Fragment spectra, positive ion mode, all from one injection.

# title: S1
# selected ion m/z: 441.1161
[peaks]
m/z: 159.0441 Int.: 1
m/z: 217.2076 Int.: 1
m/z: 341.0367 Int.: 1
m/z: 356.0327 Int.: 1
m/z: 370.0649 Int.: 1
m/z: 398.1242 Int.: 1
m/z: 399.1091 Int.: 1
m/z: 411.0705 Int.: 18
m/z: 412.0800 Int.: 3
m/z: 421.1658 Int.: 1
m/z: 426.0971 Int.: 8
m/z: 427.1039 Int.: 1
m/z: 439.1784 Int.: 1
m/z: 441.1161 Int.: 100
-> Best ion formula, uncertain: C21H22NaO9+. This scan alone may not settle the call. Eluted at 339 s.

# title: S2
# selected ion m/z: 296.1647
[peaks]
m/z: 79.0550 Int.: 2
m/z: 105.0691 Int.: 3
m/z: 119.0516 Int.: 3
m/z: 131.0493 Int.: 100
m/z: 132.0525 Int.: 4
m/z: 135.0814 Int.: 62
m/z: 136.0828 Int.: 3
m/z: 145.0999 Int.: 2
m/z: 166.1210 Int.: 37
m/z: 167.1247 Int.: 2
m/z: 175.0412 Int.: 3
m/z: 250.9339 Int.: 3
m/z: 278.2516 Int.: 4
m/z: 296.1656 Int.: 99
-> Best ion formula, uncertain: C19H22NO2+. This scan alone may not settle the call. Eluted at 343 s.
Annotated peaks: m/z 131.0493 C9H7O+ | m/z 135.0814 C9H11O+ | m/z 296.1656 C19H22NO2+ (precursor)

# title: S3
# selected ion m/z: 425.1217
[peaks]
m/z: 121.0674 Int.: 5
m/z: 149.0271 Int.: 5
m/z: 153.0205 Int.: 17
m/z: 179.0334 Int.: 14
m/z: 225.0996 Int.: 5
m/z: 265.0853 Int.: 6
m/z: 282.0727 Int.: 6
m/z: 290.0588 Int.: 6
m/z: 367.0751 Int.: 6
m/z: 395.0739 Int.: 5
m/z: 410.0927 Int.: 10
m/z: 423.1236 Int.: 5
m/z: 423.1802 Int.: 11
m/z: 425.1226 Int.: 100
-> Ion formula C21H22NaO8+; adduct and structure open. This scan alone may not settle the call. Eluted at 308 s.

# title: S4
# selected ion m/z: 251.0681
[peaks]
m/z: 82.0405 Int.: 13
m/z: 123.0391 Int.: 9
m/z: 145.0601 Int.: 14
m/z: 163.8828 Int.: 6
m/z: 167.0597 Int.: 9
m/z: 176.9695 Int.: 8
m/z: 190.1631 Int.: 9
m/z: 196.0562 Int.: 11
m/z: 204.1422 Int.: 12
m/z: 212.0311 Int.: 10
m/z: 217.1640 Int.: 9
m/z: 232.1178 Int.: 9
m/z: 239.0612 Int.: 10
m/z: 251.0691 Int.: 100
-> Ion formula C14H12NaO3+; adduct and structure open. This ion alone may not settle the call. Eluted at 331 s.

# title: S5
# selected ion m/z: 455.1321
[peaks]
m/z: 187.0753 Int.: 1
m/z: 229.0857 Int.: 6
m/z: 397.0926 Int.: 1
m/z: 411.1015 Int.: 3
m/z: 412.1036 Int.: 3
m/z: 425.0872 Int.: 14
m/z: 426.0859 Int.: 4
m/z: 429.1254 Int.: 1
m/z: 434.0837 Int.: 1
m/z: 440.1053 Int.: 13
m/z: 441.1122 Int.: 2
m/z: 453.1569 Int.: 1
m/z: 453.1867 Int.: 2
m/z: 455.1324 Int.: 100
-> Best ion formula, uncertain: C22H24NaO9+. Eluted at 331 s.

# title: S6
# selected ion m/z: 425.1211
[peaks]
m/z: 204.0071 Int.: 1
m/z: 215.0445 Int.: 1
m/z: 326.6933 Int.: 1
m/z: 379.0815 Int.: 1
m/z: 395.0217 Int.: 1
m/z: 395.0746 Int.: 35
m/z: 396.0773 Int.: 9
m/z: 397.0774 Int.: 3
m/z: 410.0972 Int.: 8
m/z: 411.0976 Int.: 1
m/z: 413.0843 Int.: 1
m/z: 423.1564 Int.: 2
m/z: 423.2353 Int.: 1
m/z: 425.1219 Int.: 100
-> Ion C21H22NaO8+, likely [M+Na]+ of C21H22O8; structure open. This scan alone may not settle the call. Eluted at 312 s.
Annotated peaks: m/z 395.0746 C19H16NaO8+ (C2H6 lost) | m/z 410.0972 C20H19NaO8+• | m/z 425.1219 C21H22NaO8+ (precursor)

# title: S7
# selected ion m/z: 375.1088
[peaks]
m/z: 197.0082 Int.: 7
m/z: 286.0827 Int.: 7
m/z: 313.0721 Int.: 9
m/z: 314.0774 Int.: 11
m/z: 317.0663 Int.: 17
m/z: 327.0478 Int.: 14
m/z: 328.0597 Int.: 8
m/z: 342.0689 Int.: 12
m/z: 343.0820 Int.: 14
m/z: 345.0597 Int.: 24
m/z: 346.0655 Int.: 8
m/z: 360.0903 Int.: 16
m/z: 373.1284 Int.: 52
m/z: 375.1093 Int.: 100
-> Ion C19H19O8+, likely [M+H]+ of C19H18O8; structure open. Eluted at 326 s.

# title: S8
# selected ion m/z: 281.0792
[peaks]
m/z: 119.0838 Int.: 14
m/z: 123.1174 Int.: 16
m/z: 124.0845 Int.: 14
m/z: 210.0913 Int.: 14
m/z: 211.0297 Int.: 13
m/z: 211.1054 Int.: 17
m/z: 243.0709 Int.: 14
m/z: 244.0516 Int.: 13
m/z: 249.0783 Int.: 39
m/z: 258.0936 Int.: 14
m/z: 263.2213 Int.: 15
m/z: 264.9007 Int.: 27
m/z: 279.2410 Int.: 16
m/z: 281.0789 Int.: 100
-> Best ion formula, uncertain: C15H14NaO4+. This scan alone may not settle the call. Some main peaks are unassigned, so the spectrum may be mixed. Eluted at 332 s.

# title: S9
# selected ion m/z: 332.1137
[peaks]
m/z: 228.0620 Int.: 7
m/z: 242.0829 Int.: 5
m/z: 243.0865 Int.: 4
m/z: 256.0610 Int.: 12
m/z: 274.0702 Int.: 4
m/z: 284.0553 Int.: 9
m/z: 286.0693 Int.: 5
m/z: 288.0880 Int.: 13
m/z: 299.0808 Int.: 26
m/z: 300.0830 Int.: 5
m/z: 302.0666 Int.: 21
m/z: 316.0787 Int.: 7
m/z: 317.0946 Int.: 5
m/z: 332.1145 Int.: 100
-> Ion C17H18NO6+, likely [M+H]+ of C17H17NO6; structure open. Eluted at 328 s.

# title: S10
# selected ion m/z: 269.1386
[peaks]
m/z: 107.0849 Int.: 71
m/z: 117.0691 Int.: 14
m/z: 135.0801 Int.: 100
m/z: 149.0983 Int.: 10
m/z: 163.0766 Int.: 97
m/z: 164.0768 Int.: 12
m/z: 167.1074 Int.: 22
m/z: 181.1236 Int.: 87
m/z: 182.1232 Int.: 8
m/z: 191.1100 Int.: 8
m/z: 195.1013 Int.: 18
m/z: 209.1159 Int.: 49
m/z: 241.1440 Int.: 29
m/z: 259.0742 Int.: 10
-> Best ion formula, uncertain: C14H21O5+. This scan alone may not settle the call. Eluted at 332 s.

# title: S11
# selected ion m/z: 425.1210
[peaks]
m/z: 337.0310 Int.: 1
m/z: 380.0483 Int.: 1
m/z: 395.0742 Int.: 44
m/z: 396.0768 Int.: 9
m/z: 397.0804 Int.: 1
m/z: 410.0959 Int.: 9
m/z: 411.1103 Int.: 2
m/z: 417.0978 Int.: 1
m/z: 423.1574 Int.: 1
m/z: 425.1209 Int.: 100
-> Likely Nobiletin, COc1ccc(-c2cc(=O)c3c(OC)c(OC)c(OC)c(OC)c3o2)cc1OC (C21H22O8, [M+Na]+). Class: Flavonoids. Eluted at 316 s.
Annotated peaks: m/z 395.0742 C19H16NaO8+ (C2H6 lost) | m/z 410.0959 C20H19NaO8+• | m/z 425.1209 C21H22NaO8+ (precursor)
Structure candidates for C21H22O8 [M+Na]+, most likely first: Nobiletin, COc1ccc(-c2cc(=O)c3c(OC)c(OC)c(OC)c(OC)c3o2)cc1OC (72%) | none of these (28%)

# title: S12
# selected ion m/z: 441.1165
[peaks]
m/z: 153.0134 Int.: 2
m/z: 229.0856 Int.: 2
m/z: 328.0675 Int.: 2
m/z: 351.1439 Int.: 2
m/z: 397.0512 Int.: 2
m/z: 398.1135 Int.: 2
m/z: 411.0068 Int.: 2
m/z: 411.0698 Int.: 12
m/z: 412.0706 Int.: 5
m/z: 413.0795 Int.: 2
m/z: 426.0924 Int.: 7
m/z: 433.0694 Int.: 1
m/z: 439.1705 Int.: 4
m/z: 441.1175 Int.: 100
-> Best ion formula, uncertain: C21H22NaO9+. Eluted at 340 s.

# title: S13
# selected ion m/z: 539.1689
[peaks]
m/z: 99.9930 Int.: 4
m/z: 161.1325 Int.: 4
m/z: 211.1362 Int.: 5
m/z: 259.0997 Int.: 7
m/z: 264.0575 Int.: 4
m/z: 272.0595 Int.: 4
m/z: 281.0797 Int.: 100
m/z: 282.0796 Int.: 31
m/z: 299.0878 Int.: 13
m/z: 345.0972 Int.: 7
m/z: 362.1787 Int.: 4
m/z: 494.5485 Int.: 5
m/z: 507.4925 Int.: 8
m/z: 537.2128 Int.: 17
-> Ion formula C30H28NaO8+; adduct and structure open. Eluted at 305 s.

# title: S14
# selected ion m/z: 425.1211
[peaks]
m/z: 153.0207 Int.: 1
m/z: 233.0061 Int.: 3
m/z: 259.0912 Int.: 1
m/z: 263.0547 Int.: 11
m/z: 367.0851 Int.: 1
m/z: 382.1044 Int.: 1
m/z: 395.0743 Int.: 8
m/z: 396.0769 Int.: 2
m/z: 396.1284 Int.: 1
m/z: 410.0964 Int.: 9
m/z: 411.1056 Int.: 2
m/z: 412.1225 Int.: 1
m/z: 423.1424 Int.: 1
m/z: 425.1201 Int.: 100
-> Best ion formula, uncertain: C21H22NaO8+. Eluted at 306 s.
Annotated peaks: m/z 233.0061 C9H6NaO6+ | m/z 263.0547 C13H11O6+ | m/z 395.0743 C19H16NaO8+ (C2H6 lost) | m/z 410.0964 C20H19NaO8+• | m/z 411.1056 C20H20NaO8+ (CH2 lost) | m/z 425.1201 C21H22NaO8+ (precursor)

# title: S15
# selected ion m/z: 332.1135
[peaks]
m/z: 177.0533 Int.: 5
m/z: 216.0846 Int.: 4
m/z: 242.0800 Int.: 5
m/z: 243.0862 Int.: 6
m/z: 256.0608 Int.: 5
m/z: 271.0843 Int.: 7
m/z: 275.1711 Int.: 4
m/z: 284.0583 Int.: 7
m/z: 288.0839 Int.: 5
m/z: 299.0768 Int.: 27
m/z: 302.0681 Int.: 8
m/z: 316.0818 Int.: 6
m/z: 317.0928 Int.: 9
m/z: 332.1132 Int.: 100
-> Ion C17H18NO6+, likely [M+H]+ of C17H17NO6; structure open. Eluted at 332 s.

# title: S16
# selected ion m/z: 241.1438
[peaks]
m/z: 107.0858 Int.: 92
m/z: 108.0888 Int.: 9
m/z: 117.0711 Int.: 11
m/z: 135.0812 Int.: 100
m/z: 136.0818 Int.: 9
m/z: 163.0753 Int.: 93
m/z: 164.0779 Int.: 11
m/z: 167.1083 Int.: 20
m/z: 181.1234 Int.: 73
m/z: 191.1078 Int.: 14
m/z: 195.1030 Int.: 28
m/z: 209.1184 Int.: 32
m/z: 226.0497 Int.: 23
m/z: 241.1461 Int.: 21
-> Best ion formula, uncertain: C13H21O4+. This scan alone may not settle the call. Eluted at 334 s.
Annotated peaks: m/z 107.0858 C8H11+ | m/z 135.0812 C9H11O+ | m/z 163.0753 C10H11O2+ (C3H10O2 lost) | m/z 241.1461 C13H21O4+ (precursor)

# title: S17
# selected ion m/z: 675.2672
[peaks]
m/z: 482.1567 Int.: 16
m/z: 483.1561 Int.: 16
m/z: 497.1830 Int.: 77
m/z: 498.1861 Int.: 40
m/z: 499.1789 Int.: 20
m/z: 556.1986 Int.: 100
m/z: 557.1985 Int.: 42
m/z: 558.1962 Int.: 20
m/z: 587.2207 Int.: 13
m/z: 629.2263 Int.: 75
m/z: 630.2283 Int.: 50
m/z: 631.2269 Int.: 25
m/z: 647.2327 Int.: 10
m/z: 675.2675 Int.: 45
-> Precursor loses C2H6O to 629.2263. Ranked ion formulas (unconfirmed): C35H39N4O10+ 0.11. Eluted at 326 s.

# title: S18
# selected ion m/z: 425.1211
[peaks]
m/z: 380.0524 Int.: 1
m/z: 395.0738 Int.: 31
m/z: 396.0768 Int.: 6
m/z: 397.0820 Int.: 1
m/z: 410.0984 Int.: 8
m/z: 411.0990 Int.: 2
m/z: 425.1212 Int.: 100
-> Likely Nobiletin, COc1ccc(-c2cc(=O)c3c(OC)c(OC)c(OC)c(OC)c3o2)cc1OC (C21H22O8, [M+Na]+). Eluted at 315 s.
Annotated peaks: m/z 395.0738 C19H16NaO8+ (C2H6 lost) | m/z 410.0984 C20H19NaO8+• | m/z 425.1212 C21H22NaO8+ (precursor)
Structure candidates for C21H22O8 [M+Na]+, most likely first: Nobiletin, COc1ccc(-c2cc(=O)c3c(OC)c(OC)c(OC)c(OC)c3o2)cc1OC (72%) | none of these (28%)

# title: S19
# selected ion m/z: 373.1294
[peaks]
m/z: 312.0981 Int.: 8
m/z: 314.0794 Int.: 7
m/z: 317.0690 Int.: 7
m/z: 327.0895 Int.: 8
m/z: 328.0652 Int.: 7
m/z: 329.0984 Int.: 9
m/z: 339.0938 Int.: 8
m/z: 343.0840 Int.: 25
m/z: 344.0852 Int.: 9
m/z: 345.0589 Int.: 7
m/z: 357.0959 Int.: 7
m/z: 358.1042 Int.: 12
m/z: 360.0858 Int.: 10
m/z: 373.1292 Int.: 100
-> Ion C20H21O7+, likely [M+H]+ of C20H20O7; structure open. Eluted at 303 s.

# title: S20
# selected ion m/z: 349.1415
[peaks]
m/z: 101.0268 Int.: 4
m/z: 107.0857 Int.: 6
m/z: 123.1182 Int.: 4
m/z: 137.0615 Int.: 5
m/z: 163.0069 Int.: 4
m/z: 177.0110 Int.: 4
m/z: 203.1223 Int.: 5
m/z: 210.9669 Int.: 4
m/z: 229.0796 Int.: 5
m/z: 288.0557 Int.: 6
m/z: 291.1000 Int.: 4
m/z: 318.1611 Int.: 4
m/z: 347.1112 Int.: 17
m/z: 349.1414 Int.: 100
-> Best ion formula, uncertain: C20H22NaO4+. This ion alone may not settle the call. Eluted at 308 s.

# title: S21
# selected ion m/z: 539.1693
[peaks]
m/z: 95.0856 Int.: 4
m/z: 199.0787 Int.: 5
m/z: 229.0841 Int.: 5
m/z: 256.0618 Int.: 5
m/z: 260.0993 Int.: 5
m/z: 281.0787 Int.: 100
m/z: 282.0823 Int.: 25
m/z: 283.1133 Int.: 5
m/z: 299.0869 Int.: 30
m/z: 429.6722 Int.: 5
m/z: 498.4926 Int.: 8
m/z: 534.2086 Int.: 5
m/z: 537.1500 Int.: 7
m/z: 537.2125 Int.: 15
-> Best ion formula, uncertain: C30H28NaO8+. Eluted at 309 s.
Annotated peaks: m/z 95.0856 C7H11+ | m/z 229.0841 C12H14NaO3+ | m/z 281.0787 C15H14NaO4+

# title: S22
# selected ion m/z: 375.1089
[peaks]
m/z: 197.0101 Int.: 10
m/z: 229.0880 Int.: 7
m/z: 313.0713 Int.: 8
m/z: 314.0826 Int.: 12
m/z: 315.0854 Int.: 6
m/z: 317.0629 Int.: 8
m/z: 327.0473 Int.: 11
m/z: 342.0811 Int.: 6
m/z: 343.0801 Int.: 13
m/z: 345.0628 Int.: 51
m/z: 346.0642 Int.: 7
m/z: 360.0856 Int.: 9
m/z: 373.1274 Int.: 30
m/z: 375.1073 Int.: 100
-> Ion C19H19O8+, likely [M+H]+ of C19H18O8; structure open. Eluted at 325 s.

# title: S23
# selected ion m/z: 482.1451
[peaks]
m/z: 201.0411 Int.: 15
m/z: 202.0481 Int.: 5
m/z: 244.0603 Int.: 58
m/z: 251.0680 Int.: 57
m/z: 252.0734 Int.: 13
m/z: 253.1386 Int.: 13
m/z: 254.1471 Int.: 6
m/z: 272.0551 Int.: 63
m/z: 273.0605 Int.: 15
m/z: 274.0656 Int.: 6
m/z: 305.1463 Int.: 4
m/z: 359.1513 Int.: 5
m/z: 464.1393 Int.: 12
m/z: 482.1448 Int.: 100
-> Ion C25H24NO9+, likely [M+H]+ of C25H23NO9; structure open. This scan alone may not settle the call. Eluted at 304 s.
Annotated peaks: m/z 201.0411 C11H7NO3+• | m/z 244.0603 C13H10NO4+ | m/z 272.0551 C14H10NO5+ | m/z 482.1448 C25H24NO9+ (precursor)

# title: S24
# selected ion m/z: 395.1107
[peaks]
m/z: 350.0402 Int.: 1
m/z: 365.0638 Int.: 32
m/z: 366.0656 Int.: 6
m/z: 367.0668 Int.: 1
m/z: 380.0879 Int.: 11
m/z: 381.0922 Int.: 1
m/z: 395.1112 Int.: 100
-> Likely Tangeritin, COc1ccc(-c2cc(=O)c3c(OC)c(OC)c(OC)c(OC)c3o2)cc1 or a close isomer (C20H20O7, [M+Na]+). Class: Flavonoids. Eluted at 341 s.
Annotated peaks: m/z 365.0638 C18H14NaO7+ (C2H6 lost) | m/z 380.0879 C19H17NaO7+• | m/z 395.1112 C20H20NaO7+ (precursor)
Structure candidates for C20H20O7 [M+Na]+, most likely first: Tangeritin, COc1ccc(-c2cc(=O)c3c(OC)c(OC)c(OC)c(OC)c3o2)cc1 (40%) | 5,6,7,8-tetramethoxy-2-(2-methoxyphenyl)chromen-4-one, COc1ccccc1-c1cc(=O)c2c(OC)c(OC)c(OC)c(OC)c2o1 (5%) | Sinensetin, COc1ccc(-c2cc(=O)c3c(OC)c(OC)c(OC)cc3o2)cc1OC (4%) | none of these (51%)

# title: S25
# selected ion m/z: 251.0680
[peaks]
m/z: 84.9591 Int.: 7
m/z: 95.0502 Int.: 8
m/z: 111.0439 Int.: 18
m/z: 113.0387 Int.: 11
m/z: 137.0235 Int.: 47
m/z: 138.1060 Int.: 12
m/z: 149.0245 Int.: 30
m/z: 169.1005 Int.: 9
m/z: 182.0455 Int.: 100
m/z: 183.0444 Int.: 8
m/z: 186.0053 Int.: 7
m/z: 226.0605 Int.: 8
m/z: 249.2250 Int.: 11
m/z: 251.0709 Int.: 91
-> Low-mass fragments fit 113.0387 C9H5+, 111.0439 C6H7O2+. Eluted at 345 s.

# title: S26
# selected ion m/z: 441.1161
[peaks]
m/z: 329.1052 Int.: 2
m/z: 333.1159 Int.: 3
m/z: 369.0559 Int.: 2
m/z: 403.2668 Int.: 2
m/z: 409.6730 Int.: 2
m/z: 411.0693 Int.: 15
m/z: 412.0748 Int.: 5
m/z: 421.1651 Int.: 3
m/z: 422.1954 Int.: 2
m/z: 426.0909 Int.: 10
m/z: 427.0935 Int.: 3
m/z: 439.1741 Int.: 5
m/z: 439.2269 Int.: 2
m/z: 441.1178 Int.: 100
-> Best ion formula, uncertain: C21H22NaO9+. Eluted at 341 s.

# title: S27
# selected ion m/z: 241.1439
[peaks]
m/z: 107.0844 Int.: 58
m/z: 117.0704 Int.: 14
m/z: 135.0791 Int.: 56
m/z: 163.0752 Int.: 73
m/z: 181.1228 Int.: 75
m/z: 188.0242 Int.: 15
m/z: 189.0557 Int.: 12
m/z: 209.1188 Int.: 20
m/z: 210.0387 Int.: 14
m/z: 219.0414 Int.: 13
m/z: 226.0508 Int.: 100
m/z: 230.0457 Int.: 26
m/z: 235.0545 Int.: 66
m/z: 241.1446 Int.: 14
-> Best ion formula, uncertain: C13H21O4+. This scan alone may not settle the call. Eluted at 336 s.

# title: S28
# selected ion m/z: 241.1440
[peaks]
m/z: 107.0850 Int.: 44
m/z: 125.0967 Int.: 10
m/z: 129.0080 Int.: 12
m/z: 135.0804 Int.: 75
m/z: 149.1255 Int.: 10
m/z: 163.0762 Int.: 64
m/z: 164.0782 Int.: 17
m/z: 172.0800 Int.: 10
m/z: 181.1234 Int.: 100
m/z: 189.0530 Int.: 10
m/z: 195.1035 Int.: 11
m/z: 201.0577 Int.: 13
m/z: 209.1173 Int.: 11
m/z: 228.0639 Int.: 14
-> Best ion formula, uncertain: C13H21O4+. This scan alone may not settle the call. Eluted at 343 s.
Annotated peaks: m/z 107.0850 C8H11+ | m/z 125.0967 C8H13O+ | m/z 135.0804 C9H11O+ | m/z 163.0762 C10H11O2+ (C3H10O2 lost) | m/z 209.1173 C12H17O3+ (CH4O lost)

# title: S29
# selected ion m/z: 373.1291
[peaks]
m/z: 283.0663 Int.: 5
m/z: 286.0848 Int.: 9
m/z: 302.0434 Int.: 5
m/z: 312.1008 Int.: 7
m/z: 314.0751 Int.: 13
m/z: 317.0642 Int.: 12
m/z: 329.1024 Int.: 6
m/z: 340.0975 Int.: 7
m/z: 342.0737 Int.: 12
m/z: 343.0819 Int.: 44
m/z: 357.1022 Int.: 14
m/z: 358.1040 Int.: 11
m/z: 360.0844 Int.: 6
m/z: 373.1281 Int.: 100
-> Ion formula C20H21O7+; adduct and structure open. Eluted at 304 s.

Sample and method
Organism: Citrus sinensis
Acquired on: maXis 4G
Preparation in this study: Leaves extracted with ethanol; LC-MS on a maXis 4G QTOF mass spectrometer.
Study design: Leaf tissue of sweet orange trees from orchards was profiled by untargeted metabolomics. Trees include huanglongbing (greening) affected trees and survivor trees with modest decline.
Material: leaf
Method: maXis 4G LC-MS
Extract: ethanol
Title: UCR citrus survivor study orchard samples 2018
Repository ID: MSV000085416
